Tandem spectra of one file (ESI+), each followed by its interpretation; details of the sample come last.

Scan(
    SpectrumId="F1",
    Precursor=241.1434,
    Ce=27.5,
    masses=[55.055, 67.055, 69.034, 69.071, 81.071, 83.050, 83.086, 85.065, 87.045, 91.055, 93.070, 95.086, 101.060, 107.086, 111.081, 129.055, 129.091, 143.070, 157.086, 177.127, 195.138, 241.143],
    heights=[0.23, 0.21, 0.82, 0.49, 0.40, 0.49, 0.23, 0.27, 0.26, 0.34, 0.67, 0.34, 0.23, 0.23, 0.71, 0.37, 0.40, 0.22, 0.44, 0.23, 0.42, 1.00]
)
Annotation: Ion C13H21O4+, likely [M+H]+ of C13H20O4; structure open.
Peaks:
55.055: C4H7+ loss of C9H14O4
67.055: C5H7+ loss of C8H14O4
69.034: C4H5O+ loss of C9H16O3
69.071: C5H9+ loss of C8H12O4
81.071: C6H9+ loss of C7H12O4
83.050: C5H7O+ loss of C8H14O3
83.086: C6H11+ loss of C7H10O4
85.065: C5H9O+ loss of C8H12O3
87.045: C4H7O2+ loss of C9H14O2
91.055: C7H7+ loss of C6H14O4
93.070: C7H9+ loss of C6H12O4
95.086: C7H11+ loss of C6H10O4
101.060: C5H9O2+ loss of C8H12O2
107.086: C8H11+ loss of C5H10O4
111.081: C7H11O+ loss of C6H10O3
129.055: C6H9O3+ loss of C7H12O
129.091: C7H13O2+ loss of C6H8O2
143.070: C7H11O3+ loss of C6H10O
157.086: C8H13O3+ loss of C5H8O
177.127: C12H17O+ loss of CH2O2 + H2O
195.138: C12H19O2+ loss of CH2O2
241.143: C13H21O4+ (precursor)

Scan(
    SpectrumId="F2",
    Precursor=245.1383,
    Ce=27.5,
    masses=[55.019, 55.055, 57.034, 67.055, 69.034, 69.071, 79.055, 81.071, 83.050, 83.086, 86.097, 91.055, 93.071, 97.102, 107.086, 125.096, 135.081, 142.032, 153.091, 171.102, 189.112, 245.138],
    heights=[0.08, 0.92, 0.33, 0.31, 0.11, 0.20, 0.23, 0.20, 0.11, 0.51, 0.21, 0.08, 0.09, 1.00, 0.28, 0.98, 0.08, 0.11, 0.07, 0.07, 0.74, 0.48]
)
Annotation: Losses from the precursor: C6H10O5 to 83.086. Small ions: 171.102 C9H15O3+, 125.096 C8H13O+, 107.086 C8H11+, 97.102 C7H13+, 93.071 C7H9+, 91.055 C7H7+, 86.097 C5H12N+, 83.086 C6H11+, 83.050 C5H7O+, 79.055 C6H7+. Commonly read as 86.097 (leucine or isoleucine immonium), though other structures fit.

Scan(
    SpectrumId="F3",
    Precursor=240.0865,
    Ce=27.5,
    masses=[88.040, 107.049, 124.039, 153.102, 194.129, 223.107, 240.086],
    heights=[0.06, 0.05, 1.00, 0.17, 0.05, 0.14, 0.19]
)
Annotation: Ion C11H14NO5+, likely [M+H]+ of C11H13NO5; structure open.
Peaks:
88.040: C3H6NO2+ loss of C8H8O3
107.049: C7H7O+ loss of C4H7NO4
124.039: C6H6NO2+ loss of C5H8O3
240.086: C11H14NO5+ (precursor)
Possible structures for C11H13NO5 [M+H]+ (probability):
propan-2-yloxycarbonyloxymethyl pyridine-4-carboxylate, CC(C)OC(=O)OCOC(=O)c1ccncc1 (11%)
something else (89%)

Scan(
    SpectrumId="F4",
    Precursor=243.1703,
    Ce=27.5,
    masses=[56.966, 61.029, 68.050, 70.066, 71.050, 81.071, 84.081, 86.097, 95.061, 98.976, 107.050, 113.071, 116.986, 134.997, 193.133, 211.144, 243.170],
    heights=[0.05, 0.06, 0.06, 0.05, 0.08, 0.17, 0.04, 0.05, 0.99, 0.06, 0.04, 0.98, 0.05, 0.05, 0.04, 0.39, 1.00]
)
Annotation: Losses from the precursor: CH4O to 211.144. Tentative formulas, best first: C12H23N2O3+ 0.71. The first would be C12H22N2O3 as [M+H]+. Assuming C12H23N2O3+: fragments: 211.144 C11H19N2O2+, 193.133 C11H17N2O+, 113.071 C5H9N2O+, 107.050 C7H7O+, 95.061 C5H7N2+, 86.097 C5H12N+, 84.081 C5H10N+, 81.071 C6H9+, 71.050 C4H7O+, 70.066 C4H8N+, 68.050 C4H6N+, 61.029 C2H5O2+.

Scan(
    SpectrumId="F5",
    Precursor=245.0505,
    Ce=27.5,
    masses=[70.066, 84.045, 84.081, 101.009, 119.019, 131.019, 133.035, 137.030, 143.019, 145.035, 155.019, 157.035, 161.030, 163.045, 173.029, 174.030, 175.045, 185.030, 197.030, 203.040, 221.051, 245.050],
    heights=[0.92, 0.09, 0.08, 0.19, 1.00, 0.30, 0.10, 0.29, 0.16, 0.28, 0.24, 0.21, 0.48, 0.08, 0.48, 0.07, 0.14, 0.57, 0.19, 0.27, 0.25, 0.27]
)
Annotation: Losses from the precursor: C2H2O to 203.040, C2H4O2 to 185.030.

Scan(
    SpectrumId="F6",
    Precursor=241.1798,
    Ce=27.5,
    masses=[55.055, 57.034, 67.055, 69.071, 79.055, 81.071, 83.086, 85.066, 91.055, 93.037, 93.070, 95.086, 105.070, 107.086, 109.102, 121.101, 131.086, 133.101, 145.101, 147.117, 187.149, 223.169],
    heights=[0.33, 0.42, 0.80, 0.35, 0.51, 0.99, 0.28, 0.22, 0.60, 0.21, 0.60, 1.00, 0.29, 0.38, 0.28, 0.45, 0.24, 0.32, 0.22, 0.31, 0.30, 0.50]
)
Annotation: Losses from the precursor: H2O to 223.169, 3 H2O to 187.149. Small ions: 121.101 C9H13+, 109.102 C8H13+, 107.086 C8H11+, 95.086 C7H11+, 93.070 C7H9+, 83.086 C6H11+, 81.071 C6H9+, 79.055 C6H7+.

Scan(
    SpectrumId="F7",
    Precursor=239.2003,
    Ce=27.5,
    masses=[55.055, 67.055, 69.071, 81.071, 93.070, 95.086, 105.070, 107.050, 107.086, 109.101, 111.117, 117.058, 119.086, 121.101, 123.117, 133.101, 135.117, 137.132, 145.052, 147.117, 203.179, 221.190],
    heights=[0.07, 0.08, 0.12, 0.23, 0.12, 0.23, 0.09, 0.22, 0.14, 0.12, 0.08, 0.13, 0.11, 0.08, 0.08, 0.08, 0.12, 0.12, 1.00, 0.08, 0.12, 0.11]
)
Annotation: Ion C15H27O2+, likely [M+H]+ of C15H26O2; structure open.
Peaks:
55.055: C4H7+ loss of C11H20O2
67.055: C5H7+ loss of C10H20O2
69.071: C5H9+ loss of C10H18O2
81.071: C6H9+ loss of C9H18O2
93.070: C7H9+ loss of C8H18O2
95.086: C7H11+ loss of C8H16O2
105.070: C8H9+ loss of C7H18O2
107.050: C7H7O+ loss of C8H20O
107.086: C8H11+ loss of C7H16O2
109.101: C8H13+ loss of C7H14O2
111.117: C8H15+ loss of C7H12O2
119.086: C9H11+ loss of C6H16O2
121.101: C9H13+ loss of C6H14O2
123.117: C9H15+ loss of C6H12O2
135.117: C10H15+ loss of C5H12O2
137.132: C10H17+ loss of C5H10O2
203.179: C15H23+ loss of 2 H2O
221.190: C15H25O+ loss of H2O
Possible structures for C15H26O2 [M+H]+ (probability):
Geranyl 3-methylbutanoate, CC(C)=CCCC(C)=CCOC(=O)CC(C)C (17%)
something else (83%)

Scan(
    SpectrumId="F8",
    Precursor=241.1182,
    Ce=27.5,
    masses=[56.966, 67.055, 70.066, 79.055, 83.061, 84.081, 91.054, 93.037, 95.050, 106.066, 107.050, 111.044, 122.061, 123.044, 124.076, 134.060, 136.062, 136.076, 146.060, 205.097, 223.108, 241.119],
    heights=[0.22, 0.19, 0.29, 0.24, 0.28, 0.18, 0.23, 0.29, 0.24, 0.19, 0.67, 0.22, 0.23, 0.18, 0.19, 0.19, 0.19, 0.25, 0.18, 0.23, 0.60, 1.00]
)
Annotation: Ion C11H17N2O4+, likely [M+H]+ of C11H16N2O4; structure open.
Peaks:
67.055: C5H7+ loss of C6H10N2O4
70.066: C4H8N+ loss of C7H9NO4
79.055: C6H7+ loss of C5H10N2O4
83.061: C4H7N2+ loss of C7H10O4
84.081: C5H10N+ loss of C6H7NO4
91.054: C7H7+ loss of C4H10N2O4
95.050: C6H7O+ loss of C5H10N2O3
106.066: C7H8N+ loss of C4H9NO4
107.050: C7H7O+ loss of C4H10N2O3
111.044: C6H7O2+ loss of C5H10N2O2
122.061: C7H8NO+ loss of C4H9NO3
123.044: C7H7O2+ loss of C4H10N2O2
124.076: C7H10NO+ loss of C4H7NO3
134.060: C8H8NO+ loss of C3H9NO3
136.062: C4H10NO4+ loss of C7H7N
136.076: C8H10NO+ loss of C3H7NO3
146.060: C9H8NO+ loss of C2H9NO3
205.097: C11H13N2O2+ loss of 2 H2O
223.108: C11H15N2O3+ loss of H2O
241.119: C11H17N2O4+ (precursor)

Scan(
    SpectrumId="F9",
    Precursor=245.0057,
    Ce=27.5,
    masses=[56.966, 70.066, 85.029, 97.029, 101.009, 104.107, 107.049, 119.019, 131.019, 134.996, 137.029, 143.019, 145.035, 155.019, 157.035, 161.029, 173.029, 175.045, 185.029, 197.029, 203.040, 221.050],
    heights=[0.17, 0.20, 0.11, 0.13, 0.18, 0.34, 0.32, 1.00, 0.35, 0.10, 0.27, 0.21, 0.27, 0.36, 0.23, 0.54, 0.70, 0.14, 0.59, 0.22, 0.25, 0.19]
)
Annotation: Small ions: 85.029 C4H5O2+.

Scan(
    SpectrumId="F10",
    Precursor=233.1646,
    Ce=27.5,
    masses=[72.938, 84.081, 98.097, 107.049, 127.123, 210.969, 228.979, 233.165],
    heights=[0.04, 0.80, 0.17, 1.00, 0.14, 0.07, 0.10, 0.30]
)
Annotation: Ion C14H21N2O+, likely [M+H]+ of C14H20N2O; structure open.
Peaks:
84.081: C5H10N+ loss of C9H11NO
98.097: C6H12N+ loss of C8H9NO
107.049: C7H7O+ loss of C7H14N2
127.123: C7H15N2+ loss of C7H6O
233.165: C14H21N2O+ (precursor)

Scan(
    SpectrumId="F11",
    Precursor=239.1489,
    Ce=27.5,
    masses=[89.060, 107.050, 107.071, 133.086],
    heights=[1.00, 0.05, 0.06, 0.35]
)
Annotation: Likely pentaethylene glycol, OCCOCCOCCOCCOCCO (C10H22O6, [M+H]+).
Peaks:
89.060: C4H9O2+ loss of C6H14O4
107.050: C7H7O+ loss of C3H16O5
107.071: C4H11O3+ loss of C6H12O3
133.086: C6H13O3+ loss of C4H10O3
Possible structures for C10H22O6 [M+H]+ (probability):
pentaethylene glycol, OCCOCCOCCOCCOCCO (88%)
something else (12%)

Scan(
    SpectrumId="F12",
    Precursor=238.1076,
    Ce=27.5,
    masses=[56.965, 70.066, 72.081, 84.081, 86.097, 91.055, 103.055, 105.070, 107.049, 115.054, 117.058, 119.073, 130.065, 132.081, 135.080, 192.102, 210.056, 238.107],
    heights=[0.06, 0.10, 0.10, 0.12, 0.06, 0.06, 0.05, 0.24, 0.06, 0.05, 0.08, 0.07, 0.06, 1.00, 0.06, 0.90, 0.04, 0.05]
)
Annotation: [M+H]+ of C12H15NO4; a weak lead is 2-[(2-methoxyacetyl)amino]-3-phenylpropanoic acid, COCC(=O)NC(Cc1ccccc1)C(=O)O or something close to it.
Peaks:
70.066: C4H8N+ loss of C8H8O4
72.081: C4H10N+ loss of C8H6O4
84.081: C5H10N+ loss of C7H6O4
86.097: C5H12N+ loss of C7H4O4
91.055: C7H7+ loss of C5H9NO4
103.055: C8H7+ loss of C4H9NO4
105.070: C8H9+ loss of C4H7NO4
107.049: C7H7O+ loss of C5H9NO3
115.054: C9H7+ loss of C3H9NO4
130.065: C9H8N+ loss of C3H8O4
132.081: C9H10N+ loss of C3H6O4
135.080: C9H11O+ loss of C3H5NO3
192.102: C11H14NO2+ loss of CH2O2
238.107: C12H16NO4+ (precursor)
Possible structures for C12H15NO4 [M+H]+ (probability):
2-[(2-methoxyacetyl)amino]-3-phenylpropanoic acid, COCC(=O)NC(Cc1ccccc1)C(=O)O (34%)
N-lactoyl-phenylalanine, CC(O)C(=O)NC(Cc1ccccc1)C(=O)O (5%)
something else (61%)

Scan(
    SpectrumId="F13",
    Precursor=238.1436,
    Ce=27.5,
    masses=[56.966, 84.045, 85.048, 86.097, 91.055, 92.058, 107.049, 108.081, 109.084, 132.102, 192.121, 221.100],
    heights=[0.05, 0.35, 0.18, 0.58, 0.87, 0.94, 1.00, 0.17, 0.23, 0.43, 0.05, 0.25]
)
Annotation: Ion C13H20NO3+, likely [M+H]+ of C13H19NO3; structure open.
Peaks:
84.045: C4H6NO+ loss of C9H14O2
86.097: C5H12N+ loss of C8H8O3
91.055: C7H7+ loss of C6H13NO3
107.049: C7H7O+ loss of C6H13NO2
108.081: C7H10N+ loss of C6H10O3
132.102: C6H14NO2+ loss of C7H6O
Possible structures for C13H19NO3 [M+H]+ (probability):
2-[(4-hydroxyphenyl)methylamino]-4-methylpentanoic acid, CC(C)CC(NCc1ccc(O)cc1)C(=O)O (14%)
N-benzyloxyleucine, CC(C)CC(NOCc1ccccc1)C(=O)O (5%)
something else (81%)

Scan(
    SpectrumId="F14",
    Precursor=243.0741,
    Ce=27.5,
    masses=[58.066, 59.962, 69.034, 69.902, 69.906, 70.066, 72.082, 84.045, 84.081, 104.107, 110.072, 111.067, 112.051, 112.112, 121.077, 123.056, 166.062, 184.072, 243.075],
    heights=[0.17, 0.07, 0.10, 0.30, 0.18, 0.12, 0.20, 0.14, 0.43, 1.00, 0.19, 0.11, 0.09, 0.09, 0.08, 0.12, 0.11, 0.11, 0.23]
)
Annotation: Small ions: 123.056 C6H7N2O+, 121.077 C7H9N2+, 112.051 C4H6N3O+, 111.067 C4H7N4+, 110.072 C5H8N3+, 104.107 C5H14NO+, 84.081 C5H10N+, 84.045 C4H6NO+. Commonly read as 110.072 (histidine immonium), 104.107 (choline), 84.081 (lysine or pipecolate immonium), though other structures fit.

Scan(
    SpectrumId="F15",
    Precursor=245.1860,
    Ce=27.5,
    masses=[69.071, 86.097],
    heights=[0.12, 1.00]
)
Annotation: [M+H]+ of C12H24N2O3; a weak lead is H-Leu-Ile-OH, CCC(C)C(NC(=O)C(N)CC(C)C)C(=O)O or something close to it. Likely class: Carboxylic acids and derivatives.
Peaks:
69.071: C5H9+ loss of C7H16N2O3
86.097: C5H12N+ loss of C7H13NO3

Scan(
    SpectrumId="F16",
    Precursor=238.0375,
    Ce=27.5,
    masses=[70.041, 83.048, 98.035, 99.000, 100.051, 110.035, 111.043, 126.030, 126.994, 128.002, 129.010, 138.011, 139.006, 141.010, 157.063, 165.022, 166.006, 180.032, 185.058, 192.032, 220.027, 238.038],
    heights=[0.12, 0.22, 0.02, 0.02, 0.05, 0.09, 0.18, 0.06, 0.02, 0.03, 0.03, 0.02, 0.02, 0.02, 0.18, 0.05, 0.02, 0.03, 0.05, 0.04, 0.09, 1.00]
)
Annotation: Ion C10H9ClN3O2+, likely [M+H]+ of C10H8ClN3O2; structure open.
Peaks:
98.035: C3H4N3O+ loss of C7H5ClO
99.000: C5H4Cl+ loss of C5H5N3O2
100.051: C3H6N3O+ loss of C7H3ClO
110.035: C4H4N3O+ loss of C6H5ClO
111.043: C4H5N3O+•
126.030: C4H4N3O2+ loss of C6H5Cl
126.994: C6H4ClO+ loss of C4H5N3O
128.002: C4H3ClN3+ loss of C6H6O2
129.010: C6H6ClO+ loss of C4H3N3O
138.011: C7H5ClN+ loss of C3H4N2O2
139.006: C6H4ClN2+ loss of C4H5NO2
141.010: C7H6ClO+ loss of C3H3N3O
157.063: C9H7N3+•
165.022: C8H6ClN2+ loss of C2H3NO2
166.006: C8H5ClNO+ loss of C2H4N2O
180.032: C8H7ClN3+ loss of C2H2O2
185.058: C10H7N3O+•
192.032: C9H7ClN3+ loss of CH2O2
220.027: C10H7ClN3O+ loss of H2O
238.038: C10H9ClN3O2+ (precursor)

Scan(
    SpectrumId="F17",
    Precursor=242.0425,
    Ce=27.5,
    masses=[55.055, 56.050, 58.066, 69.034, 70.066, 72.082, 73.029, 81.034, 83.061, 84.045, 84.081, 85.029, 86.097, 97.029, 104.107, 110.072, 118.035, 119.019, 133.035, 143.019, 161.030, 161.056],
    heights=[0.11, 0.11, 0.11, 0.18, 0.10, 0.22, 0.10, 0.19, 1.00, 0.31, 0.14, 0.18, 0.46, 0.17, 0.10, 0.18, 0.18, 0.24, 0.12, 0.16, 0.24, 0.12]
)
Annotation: Small ions: 110.072 C5H8N3+, 97.029 C5H5O2+, 86.097 C5H12N+, 85.029 C4H5O2+, 84.081 C5H10N+, 84.045 C4H6NO+, 83.061 C4H7N2+, 81.034 C5H5O+, 73.029 C3H5O2+, 69.034 C4H5O+. Commonly read as 110.072 (histidine immonium), 86.097 (leucine or isoleucine immonium), 84.045 (glutamate or glutamine fragment), though other structures fit.

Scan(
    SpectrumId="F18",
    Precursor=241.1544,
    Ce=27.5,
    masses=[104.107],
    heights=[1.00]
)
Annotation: Ion C12H21N2O3+, likely [M+H]+ of C12H20N2O3; structure open.
Peaks:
104.107: C5H14NO+ loss of C7H7NO2

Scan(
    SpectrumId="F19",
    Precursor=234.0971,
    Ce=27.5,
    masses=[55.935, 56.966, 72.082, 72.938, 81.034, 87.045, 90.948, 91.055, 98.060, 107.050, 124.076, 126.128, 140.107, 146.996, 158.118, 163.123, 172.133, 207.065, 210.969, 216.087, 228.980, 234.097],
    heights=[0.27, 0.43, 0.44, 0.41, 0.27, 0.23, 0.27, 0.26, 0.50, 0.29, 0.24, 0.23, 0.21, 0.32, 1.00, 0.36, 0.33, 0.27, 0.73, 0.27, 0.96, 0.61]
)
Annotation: Best ion formula, uncertain: C9H16NO6+.
Peaks:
72.082: C4H10N+ loss of C5H6O6
81.034: C5H5O+ loss of C4H11NO5
87.045: C4H7O2+ loss of C5H9NO4
91.055: C7H7+ loss of C2H9NO6
98.060: C5H8NO+ loss of C4H8O5
107.050: C7H7O+ loss of C2H9NO5
124.076: C7H10NO+ loss of C2H6O5
216.087: C9H14NO5+ loss of H2O
234.097: C9H16NO6+ (precursor)

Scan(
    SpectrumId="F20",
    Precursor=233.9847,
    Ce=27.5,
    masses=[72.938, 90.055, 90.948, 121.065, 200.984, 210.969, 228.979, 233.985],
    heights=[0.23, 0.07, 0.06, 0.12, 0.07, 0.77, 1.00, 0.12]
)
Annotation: Reads as inorganic or metal-containing ion.

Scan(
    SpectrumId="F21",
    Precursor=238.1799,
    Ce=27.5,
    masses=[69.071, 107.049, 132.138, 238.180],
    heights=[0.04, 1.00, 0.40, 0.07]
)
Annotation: Ion C14H24NO2+, likely [M+H]+ of C14H23NO2; structure open. Likely class: Phenols.
Peaks:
69.071: C5H9+ loss of C9H15NO2
107.049: C7H7O+ loss of C7H17NO
132.138: C7H18NO+ loss of C7H6O
238.180: C14H24NO2+ (precursor)

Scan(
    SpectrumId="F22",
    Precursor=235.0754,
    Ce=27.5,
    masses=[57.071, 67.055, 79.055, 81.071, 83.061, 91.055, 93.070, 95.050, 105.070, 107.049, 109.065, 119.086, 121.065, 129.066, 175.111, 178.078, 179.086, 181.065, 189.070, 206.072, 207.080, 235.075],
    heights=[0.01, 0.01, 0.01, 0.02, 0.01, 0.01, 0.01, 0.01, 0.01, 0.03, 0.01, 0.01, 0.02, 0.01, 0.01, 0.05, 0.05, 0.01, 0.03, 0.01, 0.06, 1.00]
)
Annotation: The ion is C16H11O2+.

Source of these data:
Source given for the study: Cucurbita moschata
Mass spectrometer: Q Exactive
Study: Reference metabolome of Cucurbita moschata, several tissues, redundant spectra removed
